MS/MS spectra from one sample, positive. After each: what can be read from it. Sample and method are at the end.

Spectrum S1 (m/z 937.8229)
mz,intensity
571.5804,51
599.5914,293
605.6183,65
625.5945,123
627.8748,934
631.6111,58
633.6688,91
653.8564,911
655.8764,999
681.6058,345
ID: Tentative composition C61H109O6+. A better scan would help confirm this. Much of the strong signal is not assigned to this ion. RT = 29.1 min

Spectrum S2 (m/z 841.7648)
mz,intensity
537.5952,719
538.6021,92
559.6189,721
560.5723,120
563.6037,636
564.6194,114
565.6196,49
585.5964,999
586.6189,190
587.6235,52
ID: Tentative composition C53H102NaO5+. This ion alone may not settle the call. RT = 28.9 min

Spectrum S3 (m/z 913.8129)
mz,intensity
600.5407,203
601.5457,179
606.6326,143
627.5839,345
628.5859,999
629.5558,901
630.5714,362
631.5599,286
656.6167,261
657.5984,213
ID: Tentative composition C57H108NaO6+. What was isolated is the M+2 isotope of that ion. RT = 29.2 min

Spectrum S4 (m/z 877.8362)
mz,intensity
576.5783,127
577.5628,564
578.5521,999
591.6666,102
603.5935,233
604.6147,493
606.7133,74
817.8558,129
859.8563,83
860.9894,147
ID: Tentative composition C55H109N2O5+. RT = 29.0 min

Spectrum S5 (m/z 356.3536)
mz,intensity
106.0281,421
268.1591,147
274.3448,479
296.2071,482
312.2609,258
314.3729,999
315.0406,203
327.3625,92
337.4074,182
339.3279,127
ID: Ion formula C22H46NO2+; adduct and structure open. RT = 28.8 min

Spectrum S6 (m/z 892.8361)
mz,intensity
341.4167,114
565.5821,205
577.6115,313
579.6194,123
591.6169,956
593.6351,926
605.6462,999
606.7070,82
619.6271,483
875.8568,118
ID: Ion formula C56H110NO6+; adduct and structure open. A better scan would help confirm this. RT = 28.8 min

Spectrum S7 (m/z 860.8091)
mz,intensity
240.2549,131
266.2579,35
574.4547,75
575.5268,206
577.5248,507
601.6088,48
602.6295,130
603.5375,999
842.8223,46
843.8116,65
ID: Ion C55H106NO5+, likely [M+NH4]+ of C55H102O5; structure open. Class: Glycerolipids. Estimated probability 0.94. RT = 28.9 min.
Peak formulas, by exact mass: m/z 603.5375 C39H71O4+

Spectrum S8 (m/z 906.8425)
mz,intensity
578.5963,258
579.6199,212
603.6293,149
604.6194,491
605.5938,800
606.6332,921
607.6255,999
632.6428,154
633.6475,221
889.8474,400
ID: Ion formula C57H110NO6+; adduct and structure open. What was isolated is the M+2 isotope of that ion. RT = 28.7 min

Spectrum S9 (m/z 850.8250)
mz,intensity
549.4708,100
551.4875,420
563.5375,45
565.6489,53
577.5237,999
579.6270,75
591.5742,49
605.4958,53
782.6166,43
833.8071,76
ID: Tentative composition C54H108NO5+. Much of the strong signal is not assigned to this ion. RT = 29.2 min

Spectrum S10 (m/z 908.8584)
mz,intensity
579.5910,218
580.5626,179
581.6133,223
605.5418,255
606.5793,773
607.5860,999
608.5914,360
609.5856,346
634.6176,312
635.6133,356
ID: Ion formula C57H112NO6+; adduct and structure open. What was isolated is the M+2 isotope of that ion. RT = 29.1 min

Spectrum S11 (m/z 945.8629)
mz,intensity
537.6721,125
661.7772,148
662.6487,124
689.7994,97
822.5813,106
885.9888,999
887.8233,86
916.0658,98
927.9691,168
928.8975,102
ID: Tentative composition C59H113N2O6+. This ion alone may not settle the call. RT = 28.6 min

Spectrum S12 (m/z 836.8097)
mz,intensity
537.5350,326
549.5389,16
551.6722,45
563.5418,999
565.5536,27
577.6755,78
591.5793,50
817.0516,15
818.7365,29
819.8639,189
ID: Tentative composition C53H106NO5+. RT = 28.9 min.
Peak formulas, by exact mass: m/z 563.5418 C37H71O3+

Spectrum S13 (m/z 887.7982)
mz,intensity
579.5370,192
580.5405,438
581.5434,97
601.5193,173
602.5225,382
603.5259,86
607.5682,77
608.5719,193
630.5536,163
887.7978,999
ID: Ion formula C55H106NaO6+; adduct and structure open. What was isolated is the M+2 isotope of that ion. RT = 29.2 min

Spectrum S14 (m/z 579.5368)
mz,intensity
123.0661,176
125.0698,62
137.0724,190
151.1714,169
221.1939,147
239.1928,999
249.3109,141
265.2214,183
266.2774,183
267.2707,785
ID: Ion formula C37H71O4+; adduct and structure open. A better scan would help confirm this. Much of the strong signal is not assigned to this ion. RT = 28.7 min

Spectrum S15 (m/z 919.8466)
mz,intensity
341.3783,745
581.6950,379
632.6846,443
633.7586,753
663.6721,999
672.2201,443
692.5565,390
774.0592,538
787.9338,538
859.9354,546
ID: Tentative composition C57H111N2O6+. This ion alone may not settle the call. RT = 28.7 min

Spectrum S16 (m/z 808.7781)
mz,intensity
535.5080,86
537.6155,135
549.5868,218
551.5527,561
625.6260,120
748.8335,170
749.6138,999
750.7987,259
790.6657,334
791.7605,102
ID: Tentative composition C51H102NO5+. RT = 28.9 min

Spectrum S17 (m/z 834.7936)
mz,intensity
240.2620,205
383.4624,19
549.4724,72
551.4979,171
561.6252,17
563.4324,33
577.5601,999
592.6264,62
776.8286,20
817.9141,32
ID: Tentative composition C53H104NO5+. RT = 28.8 min

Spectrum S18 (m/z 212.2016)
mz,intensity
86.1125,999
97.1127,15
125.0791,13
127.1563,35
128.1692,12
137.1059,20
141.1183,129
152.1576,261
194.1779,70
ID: Tentative composition C13H26NO+. A better scan would help confirm this. Much of the strong signal is not assigned to this ion. RT = 29.2 min

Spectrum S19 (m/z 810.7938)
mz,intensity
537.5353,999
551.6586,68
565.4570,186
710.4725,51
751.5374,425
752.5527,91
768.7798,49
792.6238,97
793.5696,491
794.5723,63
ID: Tentative composition C51H104NO5+. RT = 29.0 min

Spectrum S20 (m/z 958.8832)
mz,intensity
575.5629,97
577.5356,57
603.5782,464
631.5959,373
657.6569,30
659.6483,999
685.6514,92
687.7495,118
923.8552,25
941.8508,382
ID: Tentative composition C61H116NO6+. RT = 29.1 min

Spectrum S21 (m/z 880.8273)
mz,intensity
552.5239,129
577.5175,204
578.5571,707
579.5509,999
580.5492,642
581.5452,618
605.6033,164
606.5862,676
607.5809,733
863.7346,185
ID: Ion formula C55H108NO6+; adduct and structure open. What was isolated is the M+2 isotope of that ion. RT = 28.7 min

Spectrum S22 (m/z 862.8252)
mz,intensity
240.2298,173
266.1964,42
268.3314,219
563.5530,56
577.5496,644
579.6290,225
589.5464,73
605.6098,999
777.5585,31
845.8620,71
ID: Tentative composition C55H108NO5+. RT = 29.3 min

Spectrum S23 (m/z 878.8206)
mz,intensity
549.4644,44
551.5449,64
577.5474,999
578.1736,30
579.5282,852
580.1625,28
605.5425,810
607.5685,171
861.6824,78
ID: Ion formula C55H108NO6+; adduct and structure open. A better scan would help confirm this. RT = 28.8 min

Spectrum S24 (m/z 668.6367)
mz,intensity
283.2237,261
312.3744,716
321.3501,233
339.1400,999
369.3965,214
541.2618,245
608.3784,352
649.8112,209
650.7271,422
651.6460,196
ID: Tentative composition C45H82NO2+. RT = 29.1 min

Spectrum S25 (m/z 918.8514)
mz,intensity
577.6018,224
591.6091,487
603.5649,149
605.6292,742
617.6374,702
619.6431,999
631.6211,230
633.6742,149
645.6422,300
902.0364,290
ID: Ion formula C58H112NO6+; adduct and structure open. RT = 28.9 min

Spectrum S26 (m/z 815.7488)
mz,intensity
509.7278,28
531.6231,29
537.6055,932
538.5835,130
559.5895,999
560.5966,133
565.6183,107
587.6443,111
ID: Tentative composition C51H100NaO5+. This ion alone may not settle the call. RT = 29.0 min

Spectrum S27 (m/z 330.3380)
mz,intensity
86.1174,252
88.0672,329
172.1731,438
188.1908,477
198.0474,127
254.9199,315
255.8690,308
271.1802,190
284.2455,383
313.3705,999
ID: Tentative composition C20H44NO2+. Much of the strong signal is not assigned to this ion. RT = 28.8 min

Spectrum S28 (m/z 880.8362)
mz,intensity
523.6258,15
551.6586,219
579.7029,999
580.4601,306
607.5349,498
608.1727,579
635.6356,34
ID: Tentative composition C55H110NO6+. Much of the strong signal is not assigned to this ion. RT = 29.1 min

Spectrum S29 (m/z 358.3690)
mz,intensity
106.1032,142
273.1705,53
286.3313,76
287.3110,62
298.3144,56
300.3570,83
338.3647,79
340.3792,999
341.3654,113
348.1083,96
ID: Ion formula C22H48NO2+; adduct and structure open. Much of the strong signal is not assigned to this ion. RT = 29.3 min

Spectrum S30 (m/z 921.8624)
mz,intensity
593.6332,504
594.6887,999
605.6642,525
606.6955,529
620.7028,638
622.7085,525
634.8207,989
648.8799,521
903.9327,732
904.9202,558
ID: Tentative composition C57H113N2O6+. This ion alone may not settle the call. RT = 29.2 min

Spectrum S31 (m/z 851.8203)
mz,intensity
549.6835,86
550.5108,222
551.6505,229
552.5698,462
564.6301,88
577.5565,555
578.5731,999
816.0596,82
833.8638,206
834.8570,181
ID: Tentative composition C53H107N2O5+. A better scan would help confirm this. RT = 29.0 min

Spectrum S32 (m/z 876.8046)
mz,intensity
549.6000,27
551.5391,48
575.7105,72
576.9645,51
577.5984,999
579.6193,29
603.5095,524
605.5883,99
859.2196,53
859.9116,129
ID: Tentative composition C55H106NO6+. RT = 28.8 min

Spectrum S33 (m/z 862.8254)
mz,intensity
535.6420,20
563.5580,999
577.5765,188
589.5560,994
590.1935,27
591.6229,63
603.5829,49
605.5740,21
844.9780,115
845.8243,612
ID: Tentative composition C55H108NO5+. Class: Glycerolipids. Estimated probability 0.78. RT = 28.9 min.
Peak formulas, by exact mass: m/z 589.5560 C39H73O3+

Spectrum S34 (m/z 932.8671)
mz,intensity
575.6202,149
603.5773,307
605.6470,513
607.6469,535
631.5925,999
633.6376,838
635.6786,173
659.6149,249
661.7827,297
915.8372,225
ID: Ion formula C59H114NO6+; adduct and structure open. RT = 29.2 min

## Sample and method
Species: Homo sapiens
MS platform: LTQ Orbitrap Velos
Material: cells
Strain: HEK293T
Time: 48 h
Project: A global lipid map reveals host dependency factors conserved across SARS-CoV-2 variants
